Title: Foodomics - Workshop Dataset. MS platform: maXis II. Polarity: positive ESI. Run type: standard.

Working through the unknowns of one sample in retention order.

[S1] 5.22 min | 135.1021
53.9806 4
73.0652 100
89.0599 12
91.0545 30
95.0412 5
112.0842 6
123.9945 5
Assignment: Likely 2-(2-Ethoxyethoxy)ethanol, CCOCCOCCO (C6H14O3, [M+H]+). A better scan would help confirm this. (p = 0.78).
Chance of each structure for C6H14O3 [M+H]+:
  2-(2-Ethoxyethoxy)ethanol, CCOCCOCCO 0.78
  none of these 0.22
Assigned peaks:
  73.0652 C4H9O+ (*CCOCC)
  89.0599 C4H9O2+ loss of C2H6O

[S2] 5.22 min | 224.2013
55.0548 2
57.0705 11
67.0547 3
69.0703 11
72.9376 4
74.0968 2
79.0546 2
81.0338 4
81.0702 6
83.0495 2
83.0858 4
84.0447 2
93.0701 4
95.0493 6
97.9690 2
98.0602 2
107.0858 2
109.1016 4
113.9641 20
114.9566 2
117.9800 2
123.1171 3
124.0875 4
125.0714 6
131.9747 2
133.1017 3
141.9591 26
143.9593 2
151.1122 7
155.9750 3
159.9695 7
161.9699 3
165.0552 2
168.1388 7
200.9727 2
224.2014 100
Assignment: Ion formula C14H26NO+; adduct and structure open.

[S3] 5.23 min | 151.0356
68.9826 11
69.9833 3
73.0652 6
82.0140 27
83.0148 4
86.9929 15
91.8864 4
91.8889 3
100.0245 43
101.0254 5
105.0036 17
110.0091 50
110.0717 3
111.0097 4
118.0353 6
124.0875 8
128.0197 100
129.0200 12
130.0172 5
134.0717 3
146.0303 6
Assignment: Likely magnesium adduct ion: MgC5H7N2O2+. (p = 0.79)

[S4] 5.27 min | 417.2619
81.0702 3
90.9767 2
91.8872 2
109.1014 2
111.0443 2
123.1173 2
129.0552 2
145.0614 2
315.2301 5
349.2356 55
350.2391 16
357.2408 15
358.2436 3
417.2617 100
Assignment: Likely formula C23H38O5 ([M+Na]+, ion C23H38NaO5+). (p = 0.85).
Assigned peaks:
  81.0702 C6H9+
  111.0443 C6H7O2+
  315.2301 C19H32NaO2+ loss of C4H6O3
  349.2356 C19H34NaO4+ loss of C4H4O
  357.2408 C21H34NaO3+ loss of C2H4O2
  417.2617 C23H38NaO5+ (precursor)

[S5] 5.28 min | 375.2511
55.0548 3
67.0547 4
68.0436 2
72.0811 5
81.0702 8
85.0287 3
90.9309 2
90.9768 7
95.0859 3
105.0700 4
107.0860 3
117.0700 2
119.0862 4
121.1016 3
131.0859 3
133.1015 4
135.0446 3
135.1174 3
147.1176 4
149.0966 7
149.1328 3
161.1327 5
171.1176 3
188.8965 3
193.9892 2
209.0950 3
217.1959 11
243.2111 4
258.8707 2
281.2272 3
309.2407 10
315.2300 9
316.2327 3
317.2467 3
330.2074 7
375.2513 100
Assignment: Likely formula C21H36O4 ([M+Na]+, ion C21H36NaO4+). A better scan would help confirm this. (p = 0.79).
Assigned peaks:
  55.0548 C4H7+
  67.0547 C5H7+
  81.0702 C6H9+
  85.0287 C4H5O2+
  95.0859 C7H11+
  105.0700 C8H9+
  107.0860 C8H11+
  117.0700 C9H9+
  119.0862 C9H11+
  121.1016 C9H13+
  131.0859 C10H11+
  133.1015 C10H13+
  135.0446 C8H7O2+
  135.1174 C10H15+
  147.1176 C11H15+
  149.0966 C10H13O+
  149.1328 C11H17+
  161.1327 C12H17+
  171.1176 C13H15+
  217.1959 C16H25+ loss of C5H11NaO4
  243.2111 C18H27+ loss of C3H9NaO4
  281.2272 C21H29+ loss of H7NaO4
  309.2407 C17H34NaO3+ loss of C4H2O
  315.2300 C19H32NaO2+ loss of C2H4O2
  317.2467 C19H34NaO2+ loss of C2H2O2
  375.2513 C21H36NaO4+ (precursor)

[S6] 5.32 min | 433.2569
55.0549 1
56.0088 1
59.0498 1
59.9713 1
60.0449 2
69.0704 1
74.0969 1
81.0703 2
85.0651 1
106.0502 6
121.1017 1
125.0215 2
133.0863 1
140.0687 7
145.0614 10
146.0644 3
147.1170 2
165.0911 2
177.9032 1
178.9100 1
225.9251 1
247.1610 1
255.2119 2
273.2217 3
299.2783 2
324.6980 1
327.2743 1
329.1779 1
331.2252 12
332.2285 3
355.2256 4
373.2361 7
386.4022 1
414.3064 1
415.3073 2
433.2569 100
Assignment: Tentative composition C23H38NaO6+. A better scan would help confirm this.

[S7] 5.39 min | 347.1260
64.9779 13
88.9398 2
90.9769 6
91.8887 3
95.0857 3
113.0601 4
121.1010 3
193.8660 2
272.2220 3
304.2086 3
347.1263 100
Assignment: Ion formula C20H20NaO4+; adduct and structure open. Another ion of the same compound would help confirm this.

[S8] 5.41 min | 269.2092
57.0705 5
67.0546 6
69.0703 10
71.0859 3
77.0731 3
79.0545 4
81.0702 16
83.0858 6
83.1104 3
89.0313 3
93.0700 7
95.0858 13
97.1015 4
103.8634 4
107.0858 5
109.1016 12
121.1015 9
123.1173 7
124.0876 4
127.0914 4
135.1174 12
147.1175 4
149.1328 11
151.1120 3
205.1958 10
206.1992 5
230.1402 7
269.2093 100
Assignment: Small ions: 124.0876 C6H10N3+, 71.0859 C5H11+, 69.0703 C5H9+, 67.0546 C5H7+, 57.0705 C4H9+. Ranked ion formulas (unconfirmed): C12H25N6O+, score 0.20.

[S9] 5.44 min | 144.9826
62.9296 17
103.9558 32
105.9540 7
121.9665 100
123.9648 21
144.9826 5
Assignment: Likely inorganic or metal-containing ion. (p = 0.80)

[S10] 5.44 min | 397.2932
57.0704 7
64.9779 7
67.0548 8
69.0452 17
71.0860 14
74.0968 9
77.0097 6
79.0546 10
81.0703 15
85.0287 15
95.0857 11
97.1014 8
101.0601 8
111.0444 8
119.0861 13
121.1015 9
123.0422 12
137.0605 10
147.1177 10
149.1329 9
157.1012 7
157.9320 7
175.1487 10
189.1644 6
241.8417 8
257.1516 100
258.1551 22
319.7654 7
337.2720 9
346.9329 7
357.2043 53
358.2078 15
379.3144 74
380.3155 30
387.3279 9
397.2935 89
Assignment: Small ions: 157.1012 C12H13+, 149.1329 C11H17+, 147.1177 C11H15+, 137.0605 C8H9O2+, 121.1015 C9H13+, 119.0861 C9H11+, 111.0444 C6H7O2+, 101.0601 C5H9O2+, 97.1014 C7H13+, 95.0857 C7H11+, 85.0287 C4H5O2+, 81.0703 C6H9+, 79.0546 C6H7+, 74.0968 C4H12N+, 71.0860 C5H11+, 69.0452 C3H5N2+, 67.0548 C5H7+, 57.0704 C4H9+.

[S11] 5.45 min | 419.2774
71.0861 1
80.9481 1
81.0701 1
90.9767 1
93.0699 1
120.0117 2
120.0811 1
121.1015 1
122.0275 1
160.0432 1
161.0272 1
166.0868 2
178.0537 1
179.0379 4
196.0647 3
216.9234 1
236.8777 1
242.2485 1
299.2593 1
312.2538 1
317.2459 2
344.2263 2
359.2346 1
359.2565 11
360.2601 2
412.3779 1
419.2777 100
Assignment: Likely formula C23H40O5 ([M+Na]+, ion C23H40NaO5+).

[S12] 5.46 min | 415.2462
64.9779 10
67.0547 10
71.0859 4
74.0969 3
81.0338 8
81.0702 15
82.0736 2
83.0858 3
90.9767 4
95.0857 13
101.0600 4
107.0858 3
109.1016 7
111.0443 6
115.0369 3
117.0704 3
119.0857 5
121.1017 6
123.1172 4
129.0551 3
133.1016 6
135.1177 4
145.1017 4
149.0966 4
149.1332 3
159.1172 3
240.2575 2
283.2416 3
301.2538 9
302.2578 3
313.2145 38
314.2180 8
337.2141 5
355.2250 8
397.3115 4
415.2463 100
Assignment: Likely formula C23H36O5 ([M+Na]+, ion C23H36NaO5+). (p = 0.76).
Assigned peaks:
  67.0547 C5H7+
  71.0859 C5H11+
  81.0338 C5H5O+
  81.0702 C6H9+
  83.0858 C6H11+
  95.0857 C7H11+
  101.0600 C5H9O2+
  107.0858 C8H11+
  109.1016 C8H13+
  111.0443 C6H7O2+
  115.0369 C3H8NaO3+
  117.0704 C9H9+
  119.0857 C9H11+
  121.1017 C9H13+
  123.1172 C9H15+
  129.0551 C6H9O3+
  133.1016 C10H13+
  135.1177 C10H15+
  145.1017 C11H13+
  149.0966 C10H13O+
  149.1332 C11H17+
  159.1172 C12H15+
  301.2538 C21H33O+ loss of C2H3NaO4
  313.2145 C19H30NaO2+ loss of C4H6O3
  337.2141 C21H30NaO2+ loss of C2H6O3
  355.2250 C21H32NaO3+ loss of C2H4O2
  415.2463 C23H36NaO5+ (precursor)

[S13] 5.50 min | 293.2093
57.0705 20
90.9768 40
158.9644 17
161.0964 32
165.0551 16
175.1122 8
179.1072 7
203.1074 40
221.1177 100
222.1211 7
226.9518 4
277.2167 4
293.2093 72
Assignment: Ion formula C16H30NaO3+; adduct and structure open. Another ion of the same compound would help confirm this. Much of the strong signal is not assigned to this ion.

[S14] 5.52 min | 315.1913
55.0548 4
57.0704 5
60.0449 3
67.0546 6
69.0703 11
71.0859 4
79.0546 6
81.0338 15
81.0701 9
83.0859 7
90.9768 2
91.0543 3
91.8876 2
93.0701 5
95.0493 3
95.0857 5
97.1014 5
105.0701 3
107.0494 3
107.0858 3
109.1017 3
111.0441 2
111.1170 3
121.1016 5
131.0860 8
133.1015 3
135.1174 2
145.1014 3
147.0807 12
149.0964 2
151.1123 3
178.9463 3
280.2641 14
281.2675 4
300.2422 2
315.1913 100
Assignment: Tentative composition C15H27N2O5+. The call may need more than this one scan. (p = 0.71).
Assigned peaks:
  55.0548 C4H7+
  57.0704 C4H9+
  60.0449 C2H6NO+
  67.0546 C5H7+
  69.0703 C5H9+
  71.0859 C5H11+
  79.0546 C6H7+
  81.0338 C5H5O+
  81.0701 C6H9+
  83.0859 C6H11+
  91.0543 C7H7+
  93.0701 C7H9+
  95.0493 C6H7O+
  95.0857 C7H11+
  97.1014 C7H13+
  105.0701 C8H9+
  107.0494 C7H7O+
  107.0858 C8H11+
  109.1017 C8H13+
  111.0441 C6H7O2+
  111.1170 C8H15+
  121.1016 C9H13+ loss of C6H14N2O5
  131.0860 C10H11+ loss of C5H16N2O5
  133.1015 C10H13+ loss of C5H14N2O5
  135.1174 C10H15+ loss of C5H12N2O5
  145.1014 C11H13+ loss of C4H14N2O5
  147.0807 C10H11O+ loss of C5H16N2O4
  149.0964 C10H13O+ loss of C5H14N2O4
  151.1123 C10H15O+ loss of C5H12N2O4
  315.1913 C15H27N2O5+ (precursor)

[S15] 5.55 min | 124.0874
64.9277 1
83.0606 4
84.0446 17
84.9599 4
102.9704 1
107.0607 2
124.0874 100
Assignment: Tentative composition C6H10N3+.

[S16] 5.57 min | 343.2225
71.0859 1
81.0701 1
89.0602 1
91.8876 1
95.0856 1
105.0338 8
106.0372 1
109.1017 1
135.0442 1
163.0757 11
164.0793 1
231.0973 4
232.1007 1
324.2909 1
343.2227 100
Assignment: Small ions: 95.0856 C7H11+, 81.0701 C6H9+, 71.0859 C5H11+.
